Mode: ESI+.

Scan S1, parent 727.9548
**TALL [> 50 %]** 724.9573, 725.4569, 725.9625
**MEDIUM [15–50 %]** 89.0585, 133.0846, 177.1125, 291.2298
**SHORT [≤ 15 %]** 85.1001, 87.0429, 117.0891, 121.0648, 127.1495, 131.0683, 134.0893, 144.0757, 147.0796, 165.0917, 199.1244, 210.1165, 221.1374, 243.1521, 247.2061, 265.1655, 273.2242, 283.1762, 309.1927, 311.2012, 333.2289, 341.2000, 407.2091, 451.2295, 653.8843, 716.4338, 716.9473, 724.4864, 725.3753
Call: Fragments with one fitting formula: 144.0757 C5H10N3O2+, 121.0648 C8H9O+, 89.0585 C4H9O2+, 87.0429 C4H7O2+, 85.1001 C6H13+. No formula scored well. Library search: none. It comes off at 6.3 min.

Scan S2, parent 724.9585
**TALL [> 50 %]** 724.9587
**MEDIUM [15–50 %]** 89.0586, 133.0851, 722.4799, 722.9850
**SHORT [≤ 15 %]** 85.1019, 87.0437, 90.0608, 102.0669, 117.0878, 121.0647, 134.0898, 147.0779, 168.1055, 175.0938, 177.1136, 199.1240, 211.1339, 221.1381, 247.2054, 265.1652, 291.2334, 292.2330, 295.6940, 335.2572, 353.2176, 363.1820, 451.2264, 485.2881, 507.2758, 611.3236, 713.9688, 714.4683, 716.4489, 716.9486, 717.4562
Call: Fragments with one fitting formula: 121.0647 C8H9O+, 89.0586 C4H9O2+, 87.0437 C4H7O2+. No formula scored well. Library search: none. It comes off at 6.3 min.

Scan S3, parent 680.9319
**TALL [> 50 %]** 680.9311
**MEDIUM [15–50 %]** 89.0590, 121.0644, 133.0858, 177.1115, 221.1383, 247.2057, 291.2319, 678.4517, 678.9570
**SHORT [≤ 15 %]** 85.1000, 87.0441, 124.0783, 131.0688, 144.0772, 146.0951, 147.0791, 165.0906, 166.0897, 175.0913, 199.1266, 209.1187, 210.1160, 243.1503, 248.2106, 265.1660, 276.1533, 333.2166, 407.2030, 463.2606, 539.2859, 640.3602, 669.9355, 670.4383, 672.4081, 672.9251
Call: Fragments with one fitting formula: 146.0951 C10H12N+, 133.0858 C6H13O3+, 89.0590 C4H9O2+, 87.0441 C4H7O2+, 85.1000 C6H13+. No formula scored well. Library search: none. It comes off at 6.3 min.

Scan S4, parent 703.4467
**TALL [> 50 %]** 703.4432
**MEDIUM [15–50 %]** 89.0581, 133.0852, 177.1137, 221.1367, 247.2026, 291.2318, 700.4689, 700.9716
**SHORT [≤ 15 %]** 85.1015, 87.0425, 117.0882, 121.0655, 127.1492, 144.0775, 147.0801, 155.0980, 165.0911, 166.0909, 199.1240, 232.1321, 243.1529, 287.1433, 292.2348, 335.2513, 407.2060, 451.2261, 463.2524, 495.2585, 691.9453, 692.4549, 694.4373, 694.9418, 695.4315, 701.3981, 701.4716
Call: Fragments with one fitting formula: 165.0911 C10H13O2+, 85.1015 C6H13+. No formula scored well. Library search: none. It comes off at 6.3 min.

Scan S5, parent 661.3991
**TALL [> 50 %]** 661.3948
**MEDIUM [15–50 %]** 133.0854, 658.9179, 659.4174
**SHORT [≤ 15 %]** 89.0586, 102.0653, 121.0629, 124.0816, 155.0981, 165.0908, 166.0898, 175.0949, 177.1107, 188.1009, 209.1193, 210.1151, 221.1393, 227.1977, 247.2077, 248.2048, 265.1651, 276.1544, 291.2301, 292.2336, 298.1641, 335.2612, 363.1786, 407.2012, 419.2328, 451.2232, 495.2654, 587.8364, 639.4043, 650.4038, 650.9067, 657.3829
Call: Best ion formula, uncertain: C30H61O15+. It comes off at 6.3 min.

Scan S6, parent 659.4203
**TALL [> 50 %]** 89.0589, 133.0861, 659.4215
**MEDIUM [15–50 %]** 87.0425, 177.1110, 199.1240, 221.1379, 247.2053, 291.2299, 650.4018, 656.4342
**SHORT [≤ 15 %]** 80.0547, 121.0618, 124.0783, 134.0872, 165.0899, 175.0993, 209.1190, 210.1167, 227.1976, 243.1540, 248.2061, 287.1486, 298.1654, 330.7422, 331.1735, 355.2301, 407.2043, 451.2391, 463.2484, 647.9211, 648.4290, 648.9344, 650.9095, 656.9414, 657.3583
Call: Fragments with one fitting formula: 133.0861 C6H13O3+, 89.0589 C4H9O2+. No formula scored well. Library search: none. It comes off at 6.3 min.

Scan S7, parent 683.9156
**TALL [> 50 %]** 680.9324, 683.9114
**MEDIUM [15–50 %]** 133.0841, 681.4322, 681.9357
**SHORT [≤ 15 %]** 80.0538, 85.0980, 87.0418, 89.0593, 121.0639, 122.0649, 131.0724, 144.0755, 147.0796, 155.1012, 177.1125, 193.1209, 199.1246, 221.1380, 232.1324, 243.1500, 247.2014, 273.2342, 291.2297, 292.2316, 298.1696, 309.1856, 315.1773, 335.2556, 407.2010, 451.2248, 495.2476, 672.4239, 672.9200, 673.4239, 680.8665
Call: Fragments with one fitting formula: 144.0755 C5H10N3O2+, 89.0593 C4H9O2+. No formula scored well. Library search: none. It comes off at 6.3 min.

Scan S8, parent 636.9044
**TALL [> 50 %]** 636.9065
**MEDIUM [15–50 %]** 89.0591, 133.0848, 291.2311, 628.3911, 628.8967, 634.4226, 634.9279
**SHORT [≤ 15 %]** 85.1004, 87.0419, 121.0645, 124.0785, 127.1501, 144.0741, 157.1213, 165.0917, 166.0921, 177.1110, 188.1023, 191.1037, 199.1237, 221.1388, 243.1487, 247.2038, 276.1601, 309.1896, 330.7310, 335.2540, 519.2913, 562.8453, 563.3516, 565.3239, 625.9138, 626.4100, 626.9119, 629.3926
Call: Fragments with one fitting formula: 121.0645 C8H9O+, 89.0591 C4H9O2+, 85.1004 C6H13+. No formula scored well. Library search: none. It comes off at 6.3 min.

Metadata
Organism: Homo sapiens
MS platform: maXis
Study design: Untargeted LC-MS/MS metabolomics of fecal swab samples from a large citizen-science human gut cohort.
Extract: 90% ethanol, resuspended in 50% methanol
Material: feces
Clinical group: unhealthy (not otherwise specified)
Dataset: AmericanGut3K dataset
